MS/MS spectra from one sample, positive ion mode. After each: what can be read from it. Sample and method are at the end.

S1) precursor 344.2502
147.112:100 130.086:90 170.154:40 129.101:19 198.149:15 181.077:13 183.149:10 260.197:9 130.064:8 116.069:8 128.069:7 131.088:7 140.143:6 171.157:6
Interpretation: Ion C17H34N3O4+, likely [M+H]+ of C17H33N3O4; structure open. Retention 300 s.
Peak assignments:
198.149 = C11H20NO2+
183.149 = C10H19N2O+
170.154 = C10H20NO+
147.112 = C6H15N2O2+
140.143 = C9H18N+
130.086 = C6H12NO2+
130.064 = C9H8N+
128.069 = C6H10NO2+
116.069 = C5H10NO2+

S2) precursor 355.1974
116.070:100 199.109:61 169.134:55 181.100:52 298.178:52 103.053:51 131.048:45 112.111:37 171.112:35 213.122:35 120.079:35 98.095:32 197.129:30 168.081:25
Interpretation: Tentative composition C21H27N2O3+. A better scan would help confirm this. Retention 301 s.
Peak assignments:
298.178 = C19H24NO2+
213.122 = C10H17N2O3+
197.129 = C10H17N2O2+
181.100 = C14H13+
171.112 = C8H15N2O2+
169.134 = C9H17N2O+
168.081 = C12H10N+
131.048 = C9H7O+
120.079 = C8H10N+
116.070 = C5H10NO2+
112.111 = C7H14N+
103.053 = C8H7+
98.095 = C6H12N+

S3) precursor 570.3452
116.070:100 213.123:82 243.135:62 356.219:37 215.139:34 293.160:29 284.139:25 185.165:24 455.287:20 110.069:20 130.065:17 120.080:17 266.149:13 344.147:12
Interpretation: Low-mass fragments fit 116.070 C5H10NO2+. Retention 302 s.

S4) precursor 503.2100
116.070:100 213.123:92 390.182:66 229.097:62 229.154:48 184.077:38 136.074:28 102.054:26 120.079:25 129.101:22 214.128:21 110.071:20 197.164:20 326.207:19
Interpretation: Low-mass fragments fit 116.070 C5H10NO2+, 102.054 C4H8NO2+. Retention 302 s.

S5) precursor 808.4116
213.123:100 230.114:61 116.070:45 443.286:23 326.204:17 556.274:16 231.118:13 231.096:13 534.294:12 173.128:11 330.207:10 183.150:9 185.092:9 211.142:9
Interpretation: Low-mass fragments fit 116.070 C5H10NO2+. Retention 303 s.

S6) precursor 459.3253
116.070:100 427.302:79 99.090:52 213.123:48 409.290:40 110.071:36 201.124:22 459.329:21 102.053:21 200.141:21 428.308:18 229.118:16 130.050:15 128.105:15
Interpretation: Neutral losses: CH4O to 427.302. Low-mass fragments fit 116.070 C5H10NO2+, 102.053 C4H8NO2+, 99.090 C5H11N2+. Retention 303 s.

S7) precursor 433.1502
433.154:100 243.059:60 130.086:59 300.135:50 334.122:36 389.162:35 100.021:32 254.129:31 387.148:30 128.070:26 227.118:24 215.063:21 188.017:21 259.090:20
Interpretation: Tentative formulas, best first: C20H25N4O5S+ (100% of fragment height). Neutral losses: CO2 to 389.162, CH2O2 to 387.148. Retention 305 s.

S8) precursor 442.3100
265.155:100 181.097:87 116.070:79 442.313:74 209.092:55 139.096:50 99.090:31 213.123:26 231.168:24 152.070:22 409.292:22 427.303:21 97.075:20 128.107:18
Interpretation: Low-mass fragments fit 116.070 C5H10NO2+, 99.090 C5H11N2+. Retention 307 s.

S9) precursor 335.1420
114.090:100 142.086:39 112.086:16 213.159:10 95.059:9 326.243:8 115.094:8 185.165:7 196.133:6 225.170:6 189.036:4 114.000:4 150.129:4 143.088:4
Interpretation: Tentative formulas, best first: C13H23N2O8+ (76% of fragment height); C17H23N2O3S+ (87% of fragment height). Retention 308 s.

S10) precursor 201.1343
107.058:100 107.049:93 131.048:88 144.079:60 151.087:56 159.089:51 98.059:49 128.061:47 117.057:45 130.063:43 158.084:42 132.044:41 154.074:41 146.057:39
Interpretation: Neutral losses: C3H6 to 159.089. Retention 308 s.

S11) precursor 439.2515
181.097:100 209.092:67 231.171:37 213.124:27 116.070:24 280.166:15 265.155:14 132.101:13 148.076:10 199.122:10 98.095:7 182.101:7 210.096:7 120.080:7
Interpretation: Tentative composition C21H35N4O6+. Retention 311 s.
Peak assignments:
209.092 = C10H13N2O3+
199.122 = C13H15N2+
181.097 = C9H13N2O2+
148.076 = C9H10NO+
132.101 = C6H14NO2+
120.080 = C8H10N+
116.070 = C5H10NO2+
98.095 = C6H12N+

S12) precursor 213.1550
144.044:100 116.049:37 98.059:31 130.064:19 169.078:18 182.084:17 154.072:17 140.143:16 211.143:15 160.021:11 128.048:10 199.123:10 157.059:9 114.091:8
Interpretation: Low-mass fragments fit 140.143 C9H18N+. Retention 312 s.

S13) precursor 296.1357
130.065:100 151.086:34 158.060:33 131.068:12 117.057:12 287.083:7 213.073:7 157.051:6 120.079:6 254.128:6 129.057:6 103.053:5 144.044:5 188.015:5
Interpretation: Tentative composition C17H18N3O2+. Retention 313 s.
Peak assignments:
254.128 = C15H16N3O+
158.060 = C10H8NO+
151.086 = C8H11N2O+
144.044 = C9H6NO+
130.065 = C9H8N+
120.079 = C8H10N+
103.053 = C8H7+

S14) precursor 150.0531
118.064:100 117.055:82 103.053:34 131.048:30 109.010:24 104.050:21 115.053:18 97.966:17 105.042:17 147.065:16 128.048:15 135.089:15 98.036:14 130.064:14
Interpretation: Tentative composition C8H8NO2+. Much of the strong signal is not assigned to this ion. Retention 313 s.

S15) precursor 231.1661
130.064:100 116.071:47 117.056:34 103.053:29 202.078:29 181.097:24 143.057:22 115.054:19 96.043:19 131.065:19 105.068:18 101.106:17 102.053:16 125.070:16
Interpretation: Low-mass fragments fit 102.053 C4H8NO2+. Retention 315 s.

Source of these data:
Organism: Photorhabdus or Xenorhabdus
Acquired on: impact
Study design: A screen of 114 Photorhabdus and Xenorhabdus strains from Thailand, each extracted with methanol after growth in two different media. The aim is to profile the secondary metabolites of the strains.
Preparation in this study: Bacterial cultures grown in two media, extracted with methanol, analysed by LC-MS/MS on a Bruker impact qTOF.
Extract: methanol
Method: Bruker impact qTOF LC-MS/MS
Material: bacterial culture extract
Study: PhotoXeno Thai screen
